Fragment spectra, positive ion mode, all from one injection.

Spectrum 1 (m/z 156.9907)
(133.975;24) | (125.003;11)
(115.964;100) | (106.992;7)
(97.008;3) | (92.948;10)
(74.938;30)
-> Reads as inorganic or metal-containing ion. This scan alone may not settle the call. tR 6.0 min.

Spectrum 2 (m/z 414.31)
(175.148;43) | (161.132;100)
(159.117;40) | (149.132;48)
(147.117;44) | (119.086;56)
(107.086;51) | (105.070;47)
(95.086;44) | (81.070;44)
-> Composition C27H41O3+; not identified further. What was isolated is the M+1 isotope of that ion. tR 6.1 min.

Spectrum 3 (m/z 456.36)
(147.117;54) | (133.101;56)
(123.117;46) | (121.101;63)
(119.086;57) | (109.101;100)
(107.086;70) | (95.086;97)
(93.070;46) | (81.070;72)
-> Fragments with one fitting formula: 147.117 C11H15+, 123.117 C9H15+, 119.086 C9H11+, 109.101 C8H13+, 107.086 C8H11+, 95.086 C7H11+, 93.070 C7H9+, 81.070 C6H9+. tR 6.1 min.

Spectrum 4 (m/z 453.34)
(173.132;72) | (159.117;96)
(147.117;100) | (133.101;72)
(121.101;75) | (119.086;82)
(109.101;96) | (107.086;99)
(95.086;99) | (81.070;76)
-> Fragments with one fitting formula: 173.132 C13H17+, 159.117 C12H15+, 147.117 C11H15+, 119.086 C9H11+, 109.101 C8H13+, 107.086 C8H11+, 95.086 C7H11+, 81.070 C6H9+. tR 6.0 min.

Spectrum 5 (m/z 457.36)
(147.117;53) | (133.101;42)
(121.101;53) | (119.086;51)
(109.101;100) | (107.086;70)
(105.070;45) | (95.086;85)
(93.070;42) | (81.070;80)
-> Fragments with one fitting formula: 147.117 C11H15+, 119.086 C9H11+, 109.101 C8H13+, 107.086 C8H11+, 105.070 C8H9+, 95.086 C7H11+, 93.070 C7H9+, 81.070 C6H9+. tR 6.0 min.

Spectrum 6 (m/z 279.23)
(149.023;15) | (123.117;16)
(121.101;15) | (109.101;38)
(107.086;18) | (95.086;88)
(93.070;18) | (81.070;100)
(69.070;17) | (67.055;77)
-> Fragments with one fitting formula: 123.117 C9H15+, 69.070 C5H9+, 67.055 C5H7+. tR 6.0 min.

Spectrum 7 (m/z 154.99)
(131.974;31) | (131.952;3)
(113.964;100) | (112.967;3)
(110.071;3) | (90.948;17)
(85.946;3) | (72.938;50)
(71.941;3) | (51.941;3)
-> Reads as inorganic or metal-containing ion. tR 6.1 min.

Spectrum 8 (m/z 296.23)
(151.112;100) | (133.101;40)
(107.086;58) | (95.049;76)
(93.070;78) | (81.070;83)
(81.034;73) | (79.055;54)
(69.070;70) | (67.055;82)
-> A weak lead: FA 18:3;O, C18H30O3, [M+H]+. What was isolated is the M+1 isotope of that ion. tR 6.0 min.

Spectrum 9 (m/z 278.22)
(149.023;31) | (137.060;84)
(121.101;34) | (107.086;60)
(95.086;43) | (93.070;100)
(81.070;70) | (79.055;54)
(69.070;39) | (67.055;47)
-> Composition C18H29O2+; not identified further. Class: Fatty Acyls. What was isolated is the M+1 isotope of that ion. tR 6.0 min.

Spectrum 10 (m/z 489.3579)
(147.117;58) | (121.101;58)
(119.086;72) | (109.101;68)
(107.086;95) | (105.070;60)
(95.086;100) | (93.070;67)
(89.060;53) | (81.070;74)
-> Fragments with one fitting formula: 147.117 C11H15+, 119.086 C9H11+, 109.101 C8H13+, 107.086 C8H11+, 105.070 C8H9+, 95.086 C7H11+, 93.070 C7H9+, 89.060 C4H9O2+, 81.070 C6H9+. Often a marker: 89.060 (polyethylene glycol unit); isomers are possible. tR 6.0 min.

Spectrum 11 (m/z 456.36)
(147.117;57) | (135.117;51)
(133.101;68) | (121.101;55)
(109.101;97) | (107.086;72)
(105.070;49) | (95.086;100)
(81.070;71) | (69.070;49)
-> Fragments with one fitting formula: 147.117 C11H15+, 109.101 C8H13+, 107.086 C8H11+, 105.070 C8H9+, 95.086 C7H11+, 81.070 C6H9+, 69.070 C5H9+. tR 6.0 min.

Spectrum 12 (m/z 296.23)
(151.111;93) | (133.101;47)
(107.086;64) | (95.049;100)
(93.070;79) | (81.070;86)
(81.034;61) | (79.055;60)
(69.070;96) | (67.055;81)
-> A weak lead: FA 18:3;O, C18H30O3, [M+H]+. What was isolated is the M+1 isotope of that ion. tR 6.1 min.

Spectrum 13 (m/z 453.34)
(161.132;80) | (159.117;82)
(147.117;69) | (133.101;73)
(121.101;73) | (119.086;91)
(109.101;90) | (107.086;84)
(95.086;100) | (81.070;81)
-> Fragments with one fitting formula: 161.132 C12H17+, 159.117 C12H15+, 147.117 C11H15+, 119.086 C9H11+, 109.101 C8H13+, 107.086 C8H11+, 95.086 C7H11+, 81.070 C6H9+. tR 6.1 min.

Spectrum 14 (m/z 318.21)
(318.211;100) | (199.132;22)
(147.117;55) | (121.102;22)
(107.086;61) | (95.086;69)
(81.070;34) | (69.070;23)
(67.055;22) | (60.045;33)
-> Fragments with one fitting formula: 107.086 C8H11+, 95.086 C7H11+, 81.070 C6H9+, 69.070 C5H9+, 67.055 C5H7+, 60.045 C2H6NO+. tR 6.1 min.

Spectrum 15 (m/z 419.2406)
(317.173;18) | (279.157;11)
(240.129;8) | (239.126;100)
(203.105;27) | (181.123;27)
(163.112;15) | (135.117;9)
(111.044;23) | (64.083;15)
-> Fragments with one fitting formula: 163.112 C11H15O+, 111.044 C6H7O2+. tR 6.1 min.

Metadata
Sample origin: Euphorbiaceae
MS platform: Q-Exactive Plus
Study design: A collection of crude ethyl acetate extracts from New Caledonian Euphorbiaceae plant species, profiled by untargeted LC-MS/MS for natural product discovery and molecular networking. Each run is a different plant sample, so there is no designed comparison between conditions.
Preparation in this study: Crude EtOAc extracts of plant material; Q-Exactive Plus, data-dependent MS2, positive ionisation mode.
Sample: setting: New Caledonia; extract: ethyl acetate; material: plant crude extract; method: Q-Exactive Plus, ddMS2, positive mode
Project: New Caledonian Euphorbiaceae part1
Tags: euphorbiaceae, new-caledonia
Repository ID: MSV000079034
